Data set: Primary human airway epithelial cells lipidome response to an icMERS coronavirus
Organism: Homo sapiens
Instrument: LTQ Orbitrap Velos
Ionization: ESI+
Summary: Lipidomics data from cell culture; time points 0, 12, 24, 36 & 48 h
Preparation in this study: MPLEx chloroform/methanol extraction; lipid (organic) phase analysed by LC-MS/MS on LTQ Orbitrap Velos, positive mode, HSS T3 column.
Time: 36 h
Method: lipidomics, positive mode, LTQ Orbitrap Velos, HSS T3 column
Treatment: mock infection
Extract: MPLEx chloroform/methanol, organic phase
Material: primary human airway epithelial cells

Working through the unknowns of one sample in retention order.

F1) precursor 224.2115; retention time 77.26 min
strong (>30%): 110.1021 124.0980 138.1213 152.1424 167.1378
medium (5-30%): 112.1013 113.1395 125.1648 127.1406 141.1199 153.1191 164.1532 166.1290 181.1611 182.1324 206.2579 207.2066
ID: Composition C13H26N3+; not identified further. A better scan would help confirm this. Much of the strong signal is not assigned to this ion.

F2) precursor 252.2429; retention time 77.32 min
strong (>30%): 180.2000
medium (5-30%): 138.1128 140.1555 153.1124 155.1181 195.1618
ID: Composition C15H30N3+; not identified further. A better scan would help confirm this. Much of the strong signal is not assigned to this ion.

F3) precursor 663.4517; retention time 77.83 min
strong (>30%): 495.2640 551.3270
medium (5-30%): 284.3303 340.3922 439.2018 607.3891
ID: Likely Tris(2,4-di-tert-butylphenyl)phosphate, CC(C)(C)c1ccc(OP(=O)(Oc2ccc(C(C)(C)C)cc2C(C)(C)C)Oc2ccc(C(C)(C)C)cc2C(C)(C)C)c(C(C)(C)C)c1 (C42H63O4P, [M+H]+). Likely class: Organic phosphoric acids and derivatives.
Structure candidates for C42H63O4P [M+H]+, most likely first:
Tris(2,4-di-tert-butylphenyl)phosphate, CC(C)(C)c1ccc(OP(=O)(Oc2ccc(C(C)(C)C)cc2C(C)(C)C)Oc2ccc(C(C)(C)C)cc2C(C)(C)C)c(C(C)(C)C)c1 (0.80)
tris(3,5-ditert-butylphenyl) phosphate, CC(C)(C)c1cc(OP(=O)(Oc2cc(C(C)(C)C)cc(C(C)(C)C)c2)Oc2cc(C(C)(C)C)cc(C(C)(C)C)c2)cc(C(C)(C)C)c1 (0.04)
not listed (0.16)
Assigned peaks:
m/z 607.3891 C38H56O4P+
m/z 551.3270 C34H48O4P+
m/z 495.2640 C30H40O4P+
m/z 439.2018 C26H32O4P+

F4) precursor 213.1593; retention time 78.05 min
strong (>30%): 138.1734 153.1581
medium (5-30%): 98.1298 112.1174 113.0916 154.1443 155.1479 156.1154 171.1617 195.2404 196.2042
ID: Composition C11H21N2O2+; not identified further. A better scan would help confirm this. Much of the strong signal is not assigned to this ion.

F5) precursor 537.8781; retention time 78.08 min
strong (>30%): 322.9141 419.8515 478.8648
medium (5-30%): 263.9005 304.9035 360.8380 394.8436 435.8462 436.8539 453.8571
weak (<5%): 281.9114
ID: Likely inorganic or metal-containing ion.

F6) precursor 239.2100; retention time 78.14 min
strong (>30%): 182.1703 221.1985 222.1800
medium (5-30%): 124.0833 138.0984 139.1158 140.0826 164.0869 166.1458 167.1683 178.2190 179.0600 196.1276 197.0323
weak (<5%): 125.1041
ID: Composition C14H27N2O+; not identified further. A better scan would help confirm this.

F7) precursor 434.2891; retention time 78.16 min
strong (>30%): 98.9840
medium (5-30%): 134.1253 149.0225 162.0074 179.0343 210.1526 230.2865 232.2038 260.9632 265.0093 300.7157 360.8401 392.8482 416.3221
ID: Ion formula probably C25H40NO5+. A better scan would help confirm this. Much of the strong signal is not assigned to this ion.

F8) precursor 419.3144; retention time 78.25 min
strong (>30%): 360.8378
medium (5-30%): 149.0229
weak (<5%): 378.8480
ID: Likely formula C26H42O4 ([M+H]+, ion C26H43O4+). Much of the strong signal is not assigned to this ion.

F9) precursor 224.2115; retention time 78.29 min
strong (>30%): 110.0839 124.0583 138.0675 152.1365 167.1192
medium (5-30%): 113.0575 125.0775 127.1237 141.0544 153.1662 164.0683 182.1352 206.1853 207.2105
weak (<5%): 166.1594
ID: Composition C13H26N3+; not identified further. A better scan would help confirm this. Much of the strong signal is not assigned to this ion.

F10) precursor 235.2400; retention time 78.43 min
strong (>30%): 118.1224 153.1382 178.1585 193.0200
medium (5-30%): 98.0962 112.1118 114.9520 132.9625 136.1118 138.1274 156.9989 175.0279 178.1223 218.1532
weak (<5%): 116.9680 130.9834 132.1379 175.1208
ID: Possibly a dimer of the ion at 118.1224.

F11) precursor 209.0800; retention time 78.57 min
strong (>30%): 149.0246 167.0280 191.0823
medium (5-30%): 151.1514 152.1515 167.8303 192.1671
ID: Ion formula probably C11H13O4+. A better scan would help confirm this. Much of the strong signal is not assigned to this ion.

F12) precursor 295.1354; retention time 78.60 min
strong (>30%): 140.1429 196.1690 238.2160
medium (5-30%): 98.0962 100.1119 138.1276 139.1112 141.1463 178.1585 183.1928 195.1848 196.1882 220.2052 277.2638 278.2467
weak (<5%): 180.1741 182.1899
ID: No annotation.

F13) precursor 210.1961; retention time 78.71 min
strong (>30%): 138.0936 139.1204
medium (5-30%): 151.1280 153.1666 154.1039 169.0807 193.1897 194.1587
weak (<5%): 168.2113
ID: Composition C12H24N3+; not identified further. A better scan would help confirm this. Much of the strong signal is not assigned to this ion.

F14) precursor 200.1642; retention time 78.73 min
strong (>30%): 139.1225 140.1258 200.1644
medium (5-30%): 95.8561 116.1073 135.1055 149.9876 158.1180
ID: Ion formula probably C11H22NO2+. This spectrum alone may not be enough to confirm it.

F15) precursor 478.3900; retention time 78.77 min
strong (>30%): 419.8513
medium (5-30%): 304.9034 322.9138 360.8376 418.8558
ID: Ion formula probably C29H52NO4+. A better scan would help confirm this. Much of the strong signal is not assigned to this ion.

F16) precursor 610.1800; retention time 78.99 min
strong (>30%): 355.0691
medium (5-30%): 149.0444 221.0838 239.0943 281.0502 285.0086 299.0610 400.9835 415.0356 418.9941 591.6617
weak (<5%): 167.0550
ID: Likely siloxane background ion.

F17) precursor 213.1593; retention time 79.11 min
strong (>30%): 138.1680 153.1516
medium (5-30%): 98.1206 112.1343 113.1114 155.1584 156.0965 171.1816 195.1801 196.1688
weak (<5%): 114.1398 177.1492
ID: Ion formula probably C11H21N2O2+. Much of the strong signal is not assigned to this ion.

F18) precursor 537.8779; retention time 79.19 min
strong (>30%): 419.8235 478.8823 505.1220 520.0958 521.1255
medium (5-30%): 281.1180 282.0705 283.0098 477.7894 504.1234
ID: Likely inorganic or metal-containing ion. A better scan would help confirm this.

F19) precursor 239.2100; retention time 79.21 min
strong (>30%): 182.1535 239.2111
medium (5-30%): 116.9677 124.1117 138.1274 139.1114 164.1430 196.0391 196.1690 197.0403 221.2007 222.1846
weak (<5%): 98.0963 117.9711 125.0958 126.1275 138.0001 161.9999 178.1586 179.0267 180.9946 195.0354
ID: Likely formula C14H26N2O ([M+H]+, ion C14H27N2O+).
Assigned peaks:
m/z 239.2111 precursor
m/z 222.1846 C14H24NO+
m/z 221.2007 C14H25N2+
m/z 196.1690 C12H22NO+
m/z 182.1535 C11H20NO+
m/z 178.1586 C12H20N+
m/z 164.1430 C11H18N+
m/z 139.1114 C9H15O+
m/z 138.1274 C9H16N+
m/z 126.1275 C8H16N+
m/z 125.0958 C8H13O+
m/z 124.1117 C8H14N+
m/z 98.0963 C6H12N+
